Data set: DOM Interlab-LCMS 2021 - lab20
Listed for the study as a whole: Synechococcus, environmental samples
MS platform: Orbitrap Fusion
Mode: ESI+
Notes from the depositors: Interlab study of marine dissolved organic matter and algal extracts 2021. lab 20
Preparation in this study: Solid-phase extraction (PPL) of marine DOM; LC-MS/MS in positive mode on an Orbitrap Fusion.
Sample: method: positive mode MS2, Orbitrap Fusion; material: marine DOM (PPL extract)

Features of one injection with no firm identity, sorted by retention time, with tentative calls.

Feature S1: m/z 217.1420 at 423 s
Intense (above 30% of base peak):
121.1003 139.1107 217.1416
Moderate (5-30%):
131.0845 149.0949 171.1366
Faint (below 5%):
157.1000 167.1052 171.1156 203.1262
Assigned ions: 171.1366 C10H19O2+, 167.1052 C10H15O2+, 149.0949 C10H13O+, 139.1107 C9H15O+, 131.0845 C10H11+, 121.1003 C9H13+. Likely 10-Methoxy-10-oxodecanoic acid, COC(=O)CCCCCCCCC(=O)O or a close isomer (C11H20O4, [M+H]+). Confidence 0.71.

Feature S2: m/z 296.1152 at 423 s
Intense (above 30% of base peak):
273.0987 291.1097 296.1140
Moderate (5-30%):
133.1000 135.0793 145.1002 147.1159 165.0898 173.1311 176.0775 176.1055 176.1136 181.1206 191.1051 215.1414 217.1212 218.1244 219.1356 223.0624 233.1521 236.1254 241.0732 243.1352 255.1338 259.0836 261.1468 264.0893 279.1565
Probably not a sample metabolite as such: calcium adduct ion, CaC13H22NO4+. Confidence 0.50.

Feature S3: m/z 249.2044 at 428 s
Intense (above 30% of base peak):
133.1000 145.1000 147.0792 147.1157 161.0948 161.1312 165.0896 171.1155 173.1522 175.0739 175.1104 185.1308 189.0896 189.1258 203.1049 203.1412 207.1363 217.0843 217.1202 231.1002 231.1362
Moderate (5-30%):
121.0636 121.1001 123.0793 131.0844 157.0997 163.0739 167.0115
Tentative composition C13H29O4+. This spectrum alone may not be enough to confirm it. Some main peaks are unassigned, so the spectrum may be mixed.

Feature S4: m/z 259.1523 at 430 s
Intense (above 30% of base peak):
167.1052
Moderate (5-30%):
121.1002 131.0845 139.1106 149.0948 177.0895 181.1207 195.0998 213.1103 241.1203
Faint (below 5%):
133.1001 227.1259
Precursor loses C2H6O to 213.1103. Main product ions: 213.1103 C11H17O4+, 195.0998 C11H15O3+, 167.1052 C10H15O2+, 149.0948 C10H13O+. [M+H]+ of C13H22O5; a weak lead is dimethyl 4-oxoundecanedioate, COC(=O)CCCCCCC(=O)CCC(=O)OC or something close to it. Confidence 0.50.
Possible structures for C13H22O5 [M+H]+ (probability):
- dimethyl 4-oxoundecanedioate, COC(=O)CCCCCCC(=O)CCC(=O)OC, p=14%
- not listed, p=86%

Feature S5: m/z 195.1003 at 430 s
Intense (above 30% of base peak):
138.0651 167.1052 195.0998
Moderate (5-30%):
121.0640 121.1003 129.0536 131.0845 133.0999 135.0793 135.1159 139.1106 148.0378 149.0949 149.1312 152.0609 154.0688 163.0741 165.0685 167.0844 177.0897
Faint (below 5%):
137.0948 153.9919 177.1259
Precursor loses H2O to 177.0897, CO to 167.1052, CH2O2 to 149.0949, C2H2O3 to 121.1003. Fragments: 167.1052 C10H15O2+, 149.0949 C10H13O+, 139.1106 C9H15O+, 121.1003 C9H13+. Ion C11H15O3+, likely [M+H]+ of C11H14O3; structure open. Confidence 0.85.

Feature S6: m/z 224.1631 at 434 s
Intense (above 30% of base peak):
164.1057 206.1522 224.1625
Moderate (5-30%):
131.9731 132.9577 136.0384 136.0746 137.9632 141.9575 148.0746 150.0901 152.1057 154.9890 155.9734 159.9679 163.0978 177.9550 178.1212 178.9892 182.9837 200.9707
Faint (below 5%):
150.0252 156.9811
Precursor loses H2O to 206.1522, C2H6O to 178.1212. Tentative composition C13H22NO2+. Another ion of the same compound would help confirm this. Confidence 0.68.

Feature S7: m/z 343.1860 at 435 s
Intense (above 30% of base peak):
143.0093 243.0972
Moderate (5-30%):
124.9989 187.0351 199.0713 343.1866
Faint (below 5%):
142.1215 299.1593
Fragments: 243.0972 C8H20O6P+, 199.0713 C6H16O5P+, 143.0093 C2H8O5P+. [M+H]+ of C14H31O7P; a weak lead is bis(2-butoxyethyl) 2-hydroxyethyl phosphate, CCCCOCCOP(=O)(OCCO)OCCOCCCC or something close to it. Confidence 0.51.
Possible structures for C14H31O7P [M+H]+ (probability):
- bis(2-butoxyethyl) 2-hydroxyethyl phosphate, CCCCOCCOP(=O)(OCCO)OCCOCCCC, p=16%
- not listed, p=84%

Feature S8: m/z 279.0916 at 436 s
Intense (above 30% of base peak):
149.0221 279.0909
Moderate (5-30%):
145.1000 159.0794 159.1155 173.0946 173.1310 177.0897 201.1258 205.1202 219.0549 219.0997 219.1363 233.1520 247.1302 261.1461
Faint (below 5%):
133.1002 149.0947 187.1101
Tentative composition C18H16OP+. This spectrum alone may not be enough to confirm it. Some main peaks are unassigned, so the spectrum may be mixed.
